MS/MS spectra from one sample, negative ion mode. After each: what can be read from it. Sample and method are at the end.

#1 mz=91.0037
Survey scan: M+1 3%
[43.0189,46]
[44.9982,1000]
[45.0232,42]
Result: The ion is C2H3O4-. A better scan would help confirm this. Retention 1.7 min. Collision energy 30.
Annotated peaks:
44.9982 CHO2- (loss of CH2O2)

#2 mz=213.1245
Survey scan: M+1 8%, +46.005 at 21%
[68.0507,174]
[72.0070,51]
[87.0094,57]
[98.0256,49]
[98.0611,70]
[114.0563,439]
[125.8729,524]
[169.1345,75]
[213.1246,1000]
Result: The ion is C10H17N2O3-. Likely class: Carboxylic acids and derivatives. Retention 1.6 min. Collision energy 30.
Annotated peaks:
213.1246 C10H17N2O3- (precursor)
169.1345 C9H17N2O- (loss of CO2)
114.0563 C5H8NO2- (loss of C5H9NO)
98.0611 C5H8NO-
98.0256 C4H4NO2-
87.0094 C3H3O3-
68.0507 C4H6N-

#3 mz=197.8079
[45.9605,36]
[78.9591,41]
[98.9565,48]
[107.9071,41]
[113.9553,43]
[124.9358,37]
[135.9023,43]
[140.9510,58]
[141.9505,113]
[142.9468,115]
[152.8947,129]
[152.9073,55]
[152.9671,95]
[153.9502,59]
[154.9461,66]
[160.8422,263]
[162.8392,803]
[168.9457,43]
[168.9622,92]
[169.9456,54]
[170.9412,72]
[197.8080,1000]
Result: Reads as inorganic or metal-containing ion. Retention 1.6 min. Collision energy 30.

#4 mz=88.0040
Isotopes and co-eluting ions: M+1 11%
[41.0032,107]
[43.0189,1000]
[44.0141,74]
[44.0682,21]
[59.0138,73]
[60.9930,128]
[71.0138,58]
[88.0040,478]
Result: Mass differences fit HCN to 60.9930. By mass alone: 41.0032 C2HO-. Retention 1.7 min. Collision energy 30.

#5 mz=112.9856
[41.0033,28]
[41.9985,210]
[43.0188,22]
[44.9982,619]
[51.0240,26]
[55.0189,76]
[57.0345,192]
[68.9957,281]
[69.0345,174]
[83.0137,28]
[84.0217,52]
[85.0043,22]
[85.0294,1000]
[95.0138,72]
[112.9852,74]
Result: The ion is C2F3O2-. Some main peaks are unassigned, so the spectrum may be mixed. The spectrum may be mixed. Retention 1.6 min. Collision energy 30.

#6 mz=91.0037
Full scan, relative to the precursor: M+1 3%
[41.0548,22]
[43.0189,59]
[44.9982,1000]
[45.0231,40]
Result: The ion is C2H3O4-. A better scan would help confirm this. Retention 1.7 min. Collision energy 30.
Annotated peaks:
44.9982 CHO2- (loss of CH2O2)

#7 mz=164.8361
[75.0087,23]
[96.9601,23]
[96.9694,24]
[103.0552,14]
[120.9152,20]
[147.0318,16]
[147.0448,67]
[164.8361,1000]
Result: Not annotated. Retention 1.6 min. Collision energy 30.

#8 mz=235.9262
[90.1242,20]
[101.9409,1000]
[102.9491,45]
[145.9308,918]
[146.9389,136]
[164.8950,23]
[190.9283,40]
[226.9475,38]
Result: Reads as inorganic or metal-containing ion. Retention 1.7 min. Collision energy 30.

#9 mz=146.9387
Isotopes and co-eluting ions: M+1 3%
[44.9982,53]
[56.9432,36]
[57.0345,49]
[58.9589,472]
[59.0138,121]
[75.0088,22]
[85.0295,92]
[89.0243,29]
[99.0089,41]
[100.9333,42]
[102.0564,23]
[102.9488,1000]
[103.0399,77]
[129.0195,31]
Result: Likely iron adduct ion: FeC2H3O4-. Retention 1.7 min. Collision energy 30.

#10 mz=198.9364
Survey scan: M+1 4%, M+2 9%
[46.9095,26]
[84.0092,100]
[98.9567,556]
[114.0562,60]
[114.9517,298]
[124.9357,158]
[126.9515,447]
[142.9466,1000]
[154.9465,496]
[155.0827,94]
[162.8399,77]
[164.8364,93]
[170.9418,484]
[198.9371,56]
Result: Reads as inorganic or metal-containing ion. Retention 1.7 min. Collision energy 30.

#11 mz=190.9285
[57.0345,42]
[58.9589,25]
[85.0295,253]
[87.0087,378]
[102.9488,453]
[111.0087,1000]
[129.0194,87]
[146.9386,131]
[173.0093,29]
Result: Reads as inorganic or metal-containing ion. The spectrum may be mixed. Retention 1.6 min. Collision energy 30.

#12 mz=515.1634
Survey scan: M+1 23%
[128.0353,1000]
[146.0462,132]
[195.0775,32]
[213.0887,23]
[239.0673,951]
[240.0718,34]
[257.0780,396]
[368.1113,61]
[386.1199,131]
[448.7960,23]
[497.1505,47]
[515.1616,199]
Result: Ion formula probably C20H27N4O12-. Retention 1.6 min. Collision energy 30.
Annotated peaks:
515.1616 C20H27N4O12- (precursor)
386.1199 C15H20N3O9-
257.0780 C10H13N2O6-
239.0673 C10H11N2O5-
146.0462 C5H8NO4-
128.0353 C5H6NO3-

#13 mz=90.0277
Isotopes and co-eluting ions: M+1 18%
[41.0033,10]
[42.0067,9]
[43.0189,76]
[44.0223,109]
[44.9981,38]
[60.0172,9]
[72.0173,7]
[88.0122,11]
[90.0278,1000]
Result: The ion is C3H5O3-. The selected precursor is its M+1 isotope peak. Retention 1.6 min. Collision energy 30.

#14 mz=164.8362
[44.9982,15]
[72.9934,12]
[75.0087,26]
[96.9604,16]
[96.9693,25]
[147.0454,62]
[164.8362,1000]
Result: Not annotated. Retention 1.7 min. Collision energy 30.

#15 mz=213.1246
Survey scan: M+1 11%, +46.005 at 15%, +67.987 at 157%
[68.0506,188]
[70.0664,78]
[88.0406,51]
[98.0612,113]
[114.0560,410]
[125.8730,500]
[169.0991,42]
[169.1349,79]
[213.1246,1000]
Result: The ion is C10H17N2O3-. Likely class: Carboxylic acids and derivatives. May be an in-source fragment. Retention 1.7 min. Collision energy 30.
Annotated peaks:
213.1246 C10H17N2O3- (precursor)
169.1349 C9H17N2O- (loss of CO2)
169.0991 C8H13N2O2- (loss of C2H4O)
114.0560 C5H8NO2- (loss of C5H9NO)
98.0612 C5H8NO-
88.0406 C3H6NO2-
70.0664 C4H8N-
68.0506 C4H6N-

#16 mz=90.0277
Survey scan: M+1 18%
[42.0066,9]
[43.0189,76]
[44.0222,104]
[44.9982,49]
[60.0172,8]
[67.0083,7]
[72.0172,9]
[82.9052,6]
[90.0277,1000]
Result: The ion is C3H5O3-. The selected precursor is its M+1 isotope peak. Retention 1.7 min. Collision energy 30.

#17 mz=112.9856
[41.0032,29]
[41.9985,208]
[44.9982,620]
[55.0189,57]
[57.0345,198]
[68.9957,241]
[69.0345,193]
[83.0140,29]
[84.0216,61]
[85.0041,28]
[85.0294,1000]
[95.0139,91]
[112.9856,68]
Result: The ion is C2F3O2-. Some main peaks are unassigned, so the spectrum may be mixed. The spectrum may be mixed. Retention 1.7 min. Collision energy 30.

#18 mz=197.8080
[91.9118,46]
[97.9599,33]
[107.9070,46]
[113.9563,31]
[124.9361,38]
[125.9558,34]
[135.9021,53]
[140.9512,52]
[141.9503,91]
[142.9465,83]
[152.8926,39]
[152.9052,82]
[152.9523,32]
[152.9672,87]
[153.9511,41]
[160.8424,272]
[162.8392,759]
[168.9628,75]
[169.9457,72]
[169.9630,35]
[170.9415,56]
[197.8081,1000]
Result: Reads as inorganic or metal-containing ion. Retention 1.7 min. Collision energy 30.

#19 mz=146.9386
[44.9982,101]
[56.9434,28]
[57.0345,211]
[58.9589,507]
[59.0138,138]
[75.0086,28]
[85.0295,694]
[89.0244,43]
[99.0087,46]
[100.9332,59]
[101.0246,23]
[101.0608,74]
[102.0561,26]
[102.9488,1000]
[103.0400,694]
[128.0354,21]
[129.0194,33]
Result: Likely iron adduct ion: FeC2H3O4-. The spectrum may be mixed. Retention 1.6 min. Collision energy 30.

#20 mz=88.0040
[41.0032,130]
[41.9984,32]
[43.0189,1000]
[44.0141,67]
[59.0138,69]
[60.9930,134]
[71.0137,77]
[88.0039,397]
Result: The ion is C2H2NO3-. Some main peaks are unassigned, so the spectrum may be mixed. Retention 1.6 min. Collision energy 30.

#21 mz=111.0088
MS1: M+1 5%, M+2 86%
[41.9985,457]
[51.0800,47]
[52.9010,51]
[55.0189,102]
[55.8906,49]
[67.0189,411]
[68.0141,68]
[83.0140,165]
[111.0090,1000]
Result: The ion is C5H3O3-. May be an in-source fragment. Retention 1.7 min. Collision energy 30.
Annotated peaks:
111.0090 C5H3O3- (precursor)
83.0140 C4H3O2- (loss of CO)
67.0189 C4H3O- (loss of CO2)
55.0189 C3H3O- (loss of C2O2)

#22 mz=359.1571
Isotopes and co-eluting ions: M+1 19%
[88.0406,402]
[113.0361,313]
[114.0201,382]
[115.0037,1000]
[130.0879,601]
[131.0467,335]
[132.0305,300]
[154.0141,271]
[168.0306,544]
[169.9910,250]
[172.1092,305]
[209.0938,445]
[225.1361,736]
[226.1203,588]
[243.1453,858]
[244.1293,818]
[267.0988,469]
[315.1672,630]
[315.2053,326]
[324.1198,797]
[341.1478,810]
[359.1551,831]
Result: Mass differences fit H2O + NH3 to 324.1198, CO2 to 315.1672. By mass alone: 172.1092 C7H14N3O2-, 115.0037 C4H3O4-, 114.0201 C4H4NO3-, 113.0361 C4H5N2O2-, 88.0406 C3H6NO2-. Retention 1.6 min. Collision energy 30.

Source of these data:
Species: Lacticaseibacillus casei
MS platform: Thermo Orbitrap Exploris 120
Medium: MRS
Treatment: hydrogen peroxide oxidative stress
Genotype: wild type
Time: 2 hours
Material: bacterial cells
Method: negative ion mode, reversed phase
Dose: 1.5 mM
Title: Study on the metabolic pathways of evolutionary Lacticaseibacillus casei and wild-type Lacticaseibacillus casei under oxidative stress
